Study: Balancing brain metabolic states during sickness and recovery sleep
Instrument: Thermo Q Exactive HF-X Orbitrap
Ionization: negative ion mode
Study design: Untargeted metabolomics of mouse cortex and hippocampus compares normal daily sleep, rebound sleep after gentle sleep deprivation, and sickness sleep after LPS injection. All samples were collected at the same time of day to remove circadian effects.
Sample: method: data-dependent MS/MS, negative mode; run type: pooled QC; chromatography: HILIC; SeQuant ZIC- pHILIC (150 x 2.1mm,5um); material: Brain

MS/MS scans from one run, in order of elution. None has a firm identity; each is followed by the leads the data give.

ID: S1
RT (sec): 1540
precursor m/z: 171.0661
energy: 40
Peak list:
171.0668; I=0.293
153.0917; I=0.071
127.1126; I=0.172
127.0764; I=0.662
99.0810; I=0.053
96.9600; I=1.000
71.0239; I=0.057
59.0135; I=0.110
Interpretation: Losses from the precursor: CO2 to 127.0764. Ion formula C8H11O4-; adduct and structure open. The spectrum may be mixed.

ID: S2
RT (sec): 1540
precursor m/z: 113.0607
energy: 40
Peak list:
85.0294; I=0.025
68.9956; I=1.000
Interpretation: C6H9O2-; most likely C6H10O2 as [M-H]-. No structure assigned. Much of the strong signal is not assigned to this ion. The spectrum may be mixed.

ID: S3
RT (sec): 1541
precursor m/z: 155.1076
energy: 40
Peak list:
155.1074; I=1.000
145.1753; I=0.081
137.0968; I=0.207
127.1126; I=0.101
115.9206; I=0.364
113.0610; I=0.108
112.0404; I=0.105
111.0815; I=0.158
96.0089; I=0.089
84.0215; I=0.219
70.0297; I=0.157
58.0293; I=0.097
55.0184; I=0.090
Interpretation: Losses from the precursor: H2O to 137.0968. Fragment formulas: 137.0968 C9H13O-, 127.1126 C8H15O-, 113.0610 C6H9O2-, 111.0815 C7H11O-, 55.0184 C3H3O-. C9H15O2-; most likely C9H16O2 as [M-H]-. No structure assigned. The spectrum may be mixed.

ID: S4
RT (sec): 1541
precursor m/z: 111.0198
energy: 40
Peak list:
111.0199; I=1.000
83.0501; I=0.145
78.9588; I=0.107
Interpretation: Best ion formula, uncertain: C4H3N2O2-. The spectrum may be mixed.

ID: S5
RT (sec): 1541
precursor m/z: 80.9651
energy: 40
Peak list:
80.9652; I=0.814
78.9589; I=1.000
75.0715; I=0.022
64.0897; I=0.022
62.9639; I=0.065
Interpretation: Likely inorganic or metal-containing ion. (p = 0.65)

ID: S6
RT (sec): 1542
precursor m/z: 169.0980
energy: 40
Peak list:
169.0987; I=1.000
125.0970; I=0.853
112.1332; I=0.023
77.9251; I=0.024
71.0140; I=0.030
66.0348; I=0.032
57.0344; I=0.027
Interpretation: Ion formula C8H13N2O2-; adduct and structure open.

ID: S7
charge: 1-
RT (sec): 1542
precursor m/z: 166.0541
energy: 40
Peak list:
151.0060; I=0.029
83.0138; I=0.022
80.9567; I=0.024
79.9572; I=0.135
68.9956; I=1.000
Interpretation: Best ion formula, uncertain: C5H12NO3S-. This scan alone may not settle the call. Much of the strong signal is not assigned to this ion.

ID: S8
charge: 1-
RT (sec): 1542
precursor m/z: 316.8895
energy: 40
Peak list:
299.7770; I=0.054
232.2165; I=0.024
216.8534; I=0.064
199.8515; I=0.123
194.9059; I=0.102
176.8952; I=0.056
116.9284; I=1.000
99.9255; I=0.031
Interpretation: Likely inorganic or metal-containing ion. (p = 0.80) The spectrum may be mixed.

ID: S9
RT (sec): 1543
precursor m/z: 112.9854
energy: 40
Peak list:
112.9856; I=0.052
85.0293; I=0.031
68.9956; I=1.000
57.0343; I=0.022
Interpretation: Losses from the precursor: CO2 to 68.9956. [M-H]- of C2HF3O2, probably Trifluoroacetic acid, O=C(O)C(F)(F)F. Likely class: Carboxylic acids and derivatives. (p = 0.82).
Chance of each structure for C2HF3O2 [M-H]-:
0.82 Trifluoroacetic acid, O=C(O)C(F)(F)F
0.18 none of these

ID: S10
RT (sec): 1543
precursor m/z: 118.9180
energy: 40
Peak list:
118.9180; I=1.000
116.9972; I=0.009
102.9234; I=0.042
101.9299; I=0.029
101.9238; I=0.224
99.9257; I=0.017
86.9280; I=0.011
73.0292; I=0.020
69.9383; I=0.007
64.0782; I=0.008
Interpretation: Likely inorganic or metal-containing ion. (p = 0.80) The spectrum may be mixed.

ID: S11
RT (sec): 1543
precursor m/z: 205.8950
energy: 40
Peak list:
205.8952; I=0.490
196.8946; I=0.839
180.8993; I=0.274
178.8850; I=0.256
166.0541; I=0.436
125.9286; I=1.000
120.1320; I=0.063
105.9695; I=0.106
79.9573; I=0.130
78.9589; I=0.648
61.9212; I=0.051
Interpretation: Likely inorganic or metal-containing ion. (p = 0.80)

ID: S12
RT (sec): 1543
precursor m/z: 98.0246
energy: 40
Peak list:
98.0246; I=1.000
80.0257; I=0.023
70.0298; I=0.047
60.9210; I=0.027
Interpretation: Losses from the precursor: CO to 70.0298. Ion formula C4H4NO2-; adduct and structure open.

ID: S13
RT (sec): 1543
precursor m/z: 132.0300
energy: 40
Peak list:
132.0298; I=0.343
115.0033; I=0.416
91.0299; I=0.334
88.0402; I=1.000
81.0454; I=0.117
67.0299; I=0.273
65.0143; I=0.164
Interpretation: Losses from the precursor: NH3 to 115.0033, CO2 to 88.0402. Best ion formula, uncertain: C4H6NO4-. This spectrum alone may not be enough to confirm it. (p = 0.80)

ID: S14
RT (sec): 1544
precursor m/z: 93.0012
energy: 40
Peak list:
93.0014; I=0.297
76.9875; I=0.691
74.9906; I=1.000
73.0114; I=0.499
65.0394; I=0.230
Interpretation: Losses from the precursor: H2O to 74.9906. Best ion formula, uncertain: C2H5O2S-. This ion alone may not settle the call. The spectrum may be mixed.

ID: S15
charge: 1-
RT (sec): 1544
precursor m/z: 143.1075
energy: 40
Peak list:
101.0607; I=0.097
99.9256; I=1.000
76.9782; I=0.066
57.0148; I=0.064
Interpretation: Ion formula C8H15O2-; adduct and structure open. Much of the strong signal is not assigned to this ion.

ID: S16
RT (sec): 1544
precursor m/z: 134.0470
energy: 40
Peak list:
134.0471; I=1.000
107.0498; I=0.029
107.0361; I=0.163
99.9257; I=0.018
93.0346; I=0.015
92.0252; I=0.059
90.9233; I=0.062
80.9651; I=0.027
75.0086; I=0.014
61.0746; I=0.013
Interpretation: Losses from the precursor: HCN to 107.0361. Low-mass fragments fit 107.0361 C4H3N4-, 93.0346 C6H5O-, 92.0252 C4H2N3-, 75.0086 C2H3O3-.

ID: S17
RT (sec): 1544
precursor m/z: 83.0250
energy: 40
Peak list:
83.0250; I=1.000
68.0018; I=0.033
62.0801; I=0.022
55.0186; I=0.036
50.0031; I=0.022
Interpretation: C3H3N2O-; most likely C3H4N2O as [M-H]-. No structure assigned.

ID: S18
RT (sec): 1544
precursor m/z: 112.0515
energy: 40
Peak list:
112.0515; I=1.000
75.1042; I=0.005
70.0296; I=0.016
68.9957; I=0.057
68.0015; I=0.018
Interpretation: Ion formula C4H6N3O-; adduct and structure open.

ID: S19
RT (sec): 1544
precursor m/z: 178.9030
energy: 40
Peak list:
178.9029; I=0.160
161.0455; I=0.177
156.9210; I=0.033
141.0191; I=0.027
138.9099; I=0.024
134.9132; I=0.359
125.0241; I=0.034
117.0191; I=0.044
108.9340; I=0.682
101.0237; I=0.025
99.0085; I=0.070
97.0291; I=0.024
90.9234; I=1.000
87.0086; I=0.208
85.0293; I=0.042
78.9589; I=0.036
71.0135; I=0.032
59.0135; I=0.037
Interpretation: Likely inorganic or metal-containing ion. This scan alone may not settle the call. (p = 0.78)

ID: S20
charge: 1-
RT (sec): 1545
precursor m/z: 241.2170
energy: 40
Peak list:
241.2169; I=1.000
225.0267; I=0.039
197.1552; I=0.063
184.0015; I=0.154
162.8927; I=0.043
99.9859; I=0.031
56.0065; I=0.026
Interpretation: C15H29O2-; most likely C15H30O2 as [M-H]-. No structure assigned.

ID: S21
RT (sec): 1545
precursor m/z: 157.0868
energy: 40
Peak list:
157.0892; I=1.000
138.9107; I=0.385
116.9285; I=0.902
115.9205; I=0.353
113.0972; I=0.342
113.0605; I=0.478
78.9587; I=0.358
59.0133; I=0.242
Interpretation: Losses from the precursor: CO2 to 113.0972. Assigned ions: 113.0972 C7H13O-, 113.0605 C6H9O2-. Ion formula C8H13O3-; adduct and structure open. The spectrum may be mixed.

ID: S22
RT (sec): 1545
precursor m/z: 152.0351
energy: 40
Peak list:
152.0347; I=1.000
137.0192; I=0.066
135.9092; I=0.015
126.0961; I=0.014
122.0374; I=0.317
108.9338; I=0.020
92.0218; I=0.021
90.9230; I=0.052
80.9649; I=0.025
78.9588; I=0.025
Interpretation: C7H6NO3-; most likely C7H7NO3 as [M-H]-. No structure assigned.

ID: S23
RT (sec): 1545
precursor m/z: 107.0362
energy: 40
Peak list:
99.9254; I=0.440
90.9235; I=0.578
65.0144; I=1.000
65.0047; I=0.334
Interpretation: C4H3N4-; most likely C4H4N4 as [M-H]-. No structure assigned. The spectrum may be mixed.

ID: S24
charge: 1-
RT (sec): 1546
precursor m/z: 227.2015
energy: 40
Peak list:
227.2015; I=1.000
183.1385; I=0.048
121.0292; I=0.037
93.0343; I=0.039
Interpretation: C14H27O2-; most likely C14H28O2 as [M-H]-. No structure assigned.

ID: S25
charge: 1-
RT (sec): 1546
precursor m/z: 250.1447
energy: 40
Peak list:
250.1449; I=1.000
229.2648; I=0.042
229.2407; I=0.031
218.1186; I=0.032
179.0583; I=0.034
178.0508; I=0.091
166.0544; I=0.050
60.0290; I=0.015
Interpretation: Losses from the precursor: CH4O to 218.1186. Best ion formula, uncertain: C14H20NO3-. This spectrum alone may not be enough to confirm it. (p = 0.72)
